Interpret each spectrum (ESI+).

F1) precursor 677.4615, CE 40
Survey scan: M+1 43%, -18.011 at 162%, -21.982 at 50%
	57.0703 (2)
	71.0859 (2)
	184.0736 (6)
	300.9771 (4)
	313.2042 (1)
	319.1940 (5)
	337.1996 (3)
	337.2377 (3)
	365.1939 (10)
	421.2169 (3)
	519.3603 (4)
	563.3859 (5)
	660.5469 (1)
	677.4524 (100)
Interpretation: Small ions: 71.0859 C5H11+, 57.0703 C4H9+. RT = 10.4 min

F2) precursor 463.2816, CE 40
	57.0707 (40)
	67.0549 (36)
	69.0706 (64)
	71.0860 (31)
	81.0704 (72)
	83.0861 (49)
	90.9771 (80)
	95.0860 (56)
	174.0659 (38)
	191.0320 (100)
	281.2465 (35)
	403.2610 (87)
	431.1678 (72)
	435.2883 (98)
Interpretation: Best ion formula, uncertain: C28H40NaO4+. Another ion of the same compound would help confirm this. The spectrum may be mixed. RT = 10.4 min.
Annotated peaks: 57.0707 C4H9+; 67.0549 C5H7+; 69.0706 C5H9+; 71.0860 C5H11+; 81.0704 C6H9+; 83.0861 C6H11+; 95.0860 C7H11+; 174.0659 C9H11NaO2+•; 191.0320 C8H8NaO4+; 281.2465 C16H34NaO2+; 403.2610 C26H36NaO2+ loss of C2H4O2; 435.2883 C27H40NaO3+ loss of CO

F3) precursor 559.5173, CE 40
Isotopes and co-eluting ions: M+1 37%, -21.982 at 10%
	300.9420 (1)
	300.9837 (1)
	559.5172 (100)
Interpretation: Composition C34H68N2NaO2+; not identified further. Another ion of the same compound would help confirm this. RT = 10.4 min

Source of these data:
Species: Triticum aestivum
Instrument: Thermo Q Exactive HF-X Orbitrap
Sample: strain: Zhengmai 7698; extract: 80% methanol; material: grain; method: positive polarity, C18; chromatography: Reversed phase; Thermo Hypersil GOLD C18 (100 x 2.1mm, 1.9um); cultivar: ZM7698
Study: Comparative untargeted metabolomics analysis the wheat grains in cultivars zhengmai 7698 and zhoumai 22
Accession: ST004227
